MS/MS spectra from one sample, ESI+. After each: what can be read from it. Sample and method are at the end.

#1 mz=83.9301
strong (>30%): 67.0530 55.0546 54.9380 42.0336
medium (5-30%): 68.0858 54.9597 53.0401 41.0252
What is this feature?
No confident formula. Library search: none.

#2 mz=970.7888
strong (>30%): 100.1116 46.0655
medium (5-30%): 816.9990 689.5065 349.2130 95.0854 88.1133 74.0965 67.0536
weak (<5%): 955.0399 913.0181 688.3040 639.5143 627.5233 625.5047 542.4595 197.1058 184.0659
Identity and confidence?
Fragments with one fitting formula: 100.1116 C6H14N+, 95.0854 C7H11+, 74.0965 C4H12N+, 67.0536 C5H7+, 46.0655 C2H8N+. No confident formula. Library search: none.

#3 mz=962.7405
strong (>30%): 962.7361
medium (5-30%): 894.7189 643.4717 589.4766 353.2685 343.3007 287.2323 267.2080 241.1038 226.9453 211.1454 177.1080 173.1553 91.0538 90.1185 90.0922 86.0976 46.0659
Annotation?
Fragments with one fitting formula: 91.0538 C7H7+. Possible markers: 91.0538 (benzyl or tropylium). No confident formula. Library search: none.

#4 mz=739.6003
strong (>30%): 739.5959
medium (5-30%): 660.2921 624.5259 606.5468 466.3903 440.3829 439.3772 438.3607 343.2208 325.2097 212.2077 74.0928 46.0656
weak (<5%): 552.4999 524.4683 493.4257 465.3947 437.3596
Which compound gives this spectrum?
Fragments with one fitting formula: 46.0656 C2H8N+. No confident formula. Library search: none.

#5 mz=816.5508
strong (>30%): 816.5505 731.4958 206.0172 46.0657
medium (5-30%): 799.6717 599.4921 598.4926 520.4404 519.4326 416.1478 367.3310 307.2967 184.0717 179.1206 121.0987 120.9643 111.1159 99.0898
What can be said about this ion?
Best ion formula, uncertain: C47H79NO8P+. Class: Glycerophospholipids. Estimated probability 0.57.

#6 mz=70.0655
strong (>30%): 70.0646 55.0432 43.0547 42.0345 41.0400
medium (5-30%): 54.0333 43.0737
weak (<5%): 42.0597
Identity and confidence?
Neutral losses: HCN to 43.0547, C2H4 to 42.0345. Ion C4H8N+, likely [M+H]+ of C4H7N; structure open. Estimated probability 0.85.
Structure candidates for C4H7N [M+H]+, most likely first: 2-methylcyclopropan-1-imine, CC1CC1=N: 11% | other: 89%

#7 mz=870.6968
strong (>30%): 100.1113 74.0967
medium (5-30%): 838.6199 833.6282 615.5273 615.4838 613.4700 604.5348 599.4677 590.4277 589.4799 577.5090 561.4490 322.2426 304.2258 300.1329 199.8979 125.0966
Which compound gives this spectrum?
Fragments with one fitting formula: 125.0966 C8H13O+, 100.1113 C6H14N+, 74.0967 C4H12N+. No confident formula. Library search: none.

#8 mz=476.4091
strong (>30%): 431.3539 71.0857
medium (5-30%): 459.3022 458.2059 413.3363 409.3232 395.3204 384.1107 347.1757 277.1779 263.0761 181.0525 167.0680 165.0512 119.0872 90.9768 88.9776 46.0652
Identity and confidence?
Best ion formula, uncertain: C30H54NO3+.

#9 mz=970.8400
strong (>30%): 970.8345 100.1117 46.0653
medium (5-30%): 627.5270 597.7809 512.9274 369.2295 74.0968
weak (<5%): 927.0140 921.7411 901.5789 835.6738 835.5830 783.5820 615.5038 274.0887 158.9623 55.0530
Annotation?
Fragments with one fitting formula: 100.1117 C6H14N+, 74.0968 C4H12N+, 46.0653 C2H8N+. No confident formula. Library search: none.

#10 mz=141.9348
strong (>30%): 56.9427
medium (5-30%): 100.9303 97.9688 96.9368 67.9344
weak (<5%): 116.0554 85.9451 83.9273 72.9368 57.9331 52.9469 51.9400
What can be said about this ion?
Reads as inorganic or metal-containing ion. Estimated probability 0.80.

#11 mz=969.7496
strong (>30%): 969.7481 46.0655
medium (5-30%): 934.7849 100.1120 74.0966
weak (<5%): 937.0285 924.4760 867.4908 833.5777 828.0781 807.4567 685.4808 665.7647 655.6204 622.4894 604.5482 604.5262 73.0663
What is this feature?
Fragments with one fitting formula: 100.1120 C6H14N+, 74.0966 C4H12N+, 46.0655 C2H8N+. No confident formula. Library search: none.

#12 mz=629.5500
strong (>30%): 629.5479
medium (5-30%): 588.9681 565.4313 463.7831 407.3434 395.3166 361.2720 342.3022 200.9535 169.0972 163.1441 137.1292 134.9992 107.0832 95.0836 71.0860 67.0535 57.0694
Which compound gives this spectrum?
Best ion formula, uncertain: C41H73O4+.

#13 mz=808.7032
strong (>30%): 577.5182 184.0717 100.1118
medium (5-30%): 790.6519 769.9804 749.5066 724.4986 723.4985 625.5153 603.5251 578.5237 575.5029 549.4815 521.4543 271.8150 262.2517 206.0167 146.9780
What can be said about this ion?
Fragments with one fitting formula: 100.1118 C6H14N+. No confident formula. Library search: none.

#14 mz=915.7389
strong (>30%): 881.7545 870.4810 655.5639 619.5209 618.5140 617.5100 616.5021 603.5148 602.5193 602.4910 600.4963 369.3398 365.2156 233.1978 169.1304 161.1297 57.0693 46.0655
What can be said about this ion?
Neutral losses: H2S to 881.7545. Fragments with one fitting formula: 57.0693 C4H9+, 46.0655 C2H8N+. No confident formula. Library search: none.

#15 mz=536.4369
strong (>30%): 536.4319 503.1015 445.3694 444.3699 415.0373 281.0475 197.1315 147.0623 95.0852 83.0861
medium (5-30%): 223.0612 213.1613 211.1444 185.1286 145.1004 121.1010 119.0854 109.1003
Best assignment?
Fragments with one fitting formula: 145.1004 C11H13+, 121.1010 C9H13+, 109.1003 C8H13+, 95.0852 C7H11+, 83.0861 C6H11+. No confident formula. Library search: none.

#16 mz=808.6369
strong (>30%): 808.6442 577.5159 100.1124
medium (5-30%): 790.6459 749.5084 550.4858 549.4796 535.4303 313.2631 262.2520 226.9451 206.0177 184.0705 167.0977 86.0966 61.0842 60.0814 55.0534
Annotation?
Fragments with one fitting formula: 100.1124 C6H14N+, 86.0966 C5H12N+, 60.0814 C3H10N+, 55.0534 C4H7+. No confident formula. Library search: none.

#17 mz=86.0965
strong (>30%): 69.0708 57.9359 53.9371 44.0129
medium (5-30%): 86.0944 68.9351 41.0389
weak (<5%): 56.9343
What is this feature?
Neutral losses: NH3 to 69.0708, C2H7N to 41.0389. Fragments with one fitting formula: 41.0389 C3H5+. No confident formula. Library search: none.

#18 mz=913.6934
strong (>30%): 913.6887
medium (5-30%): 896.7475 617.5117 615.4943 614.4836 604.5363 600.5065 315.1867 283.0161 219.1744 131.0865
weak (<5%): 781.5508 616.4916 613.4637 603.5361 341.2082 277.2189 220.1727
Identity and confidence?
No confident formula. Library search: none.

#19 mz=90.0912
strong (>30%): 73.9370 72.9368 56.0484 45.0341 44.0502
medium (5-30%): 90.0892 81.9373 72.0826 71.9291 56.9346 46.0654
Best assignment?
Neutral losses: C2H7N to 45.0341, C2H6O to 44.0502. Best ion formula, uncertain: C4H12NO+. The call may need more than this one scan.

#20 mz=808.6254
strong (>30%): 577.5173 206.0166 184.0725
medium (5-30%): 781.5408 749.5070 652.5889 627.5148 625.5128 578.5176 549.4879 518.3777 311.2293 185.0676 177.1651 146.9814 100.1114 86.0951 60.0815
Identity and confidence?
Fragments with one fitting formula: 100.1114 C6H14N+, 60.0815 C3H10N+. No confident formula. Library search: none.

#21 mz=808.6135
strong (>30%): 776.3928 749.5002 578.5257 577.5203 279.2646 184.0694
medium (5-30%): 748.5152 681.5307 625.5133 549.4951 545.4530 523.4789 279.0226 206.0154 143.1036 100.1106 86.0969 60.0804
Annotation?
Fragments with one fitting formula: 86.0969 C5H12N+, 60.0804 C3H10N+. Possible markers: 86.0969 (leucine or isoleucine immonium). No confident formula. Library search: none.

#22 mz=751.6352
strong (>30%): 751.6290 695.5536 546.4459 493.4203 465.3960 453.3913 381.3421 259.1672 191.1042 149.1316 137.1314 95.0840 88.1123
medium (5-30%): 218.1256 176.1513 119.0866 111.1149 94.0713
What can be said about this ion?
Fragments with one fitting formula: 149.1316 C11H17+, 88.1123 C5H14N+. No confident formula. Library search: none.

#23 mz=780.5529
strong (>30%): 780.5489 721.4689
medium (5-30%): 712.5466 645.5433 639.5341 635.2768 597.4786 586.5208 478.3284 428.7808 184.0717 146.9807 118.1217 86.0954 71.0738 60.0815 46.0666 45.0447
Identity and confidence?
Neutral losses: C2H8NO4P to 639.5341. Best ion formula, uncertain: C44H79NO8P+.

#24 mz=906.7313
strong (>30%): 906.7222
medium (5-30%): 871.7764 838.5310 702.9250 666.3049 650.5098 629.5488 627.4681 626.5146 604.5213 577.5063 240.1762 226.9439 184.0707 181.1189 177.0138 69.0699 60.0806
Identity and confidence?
Fragments with one fitting formula: 69.0699 C5H9+, 60.0806 C3H10N+. No confident formula. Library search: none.

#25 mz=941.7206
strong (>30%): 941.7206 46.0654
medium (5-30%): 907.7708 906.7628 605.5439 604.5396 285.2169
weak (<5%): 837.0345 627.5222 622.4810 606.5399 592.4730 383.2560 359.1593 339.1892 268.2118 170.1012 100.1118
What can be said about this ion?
Fragments with one fitting formula: 100.1118 C6H14N+, 46.0654 C2H8N+. No confident formula. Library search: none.

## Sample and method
Sample origin: Homo sapiens
Instrument: 6545 Q-TOF LC/MS
Study: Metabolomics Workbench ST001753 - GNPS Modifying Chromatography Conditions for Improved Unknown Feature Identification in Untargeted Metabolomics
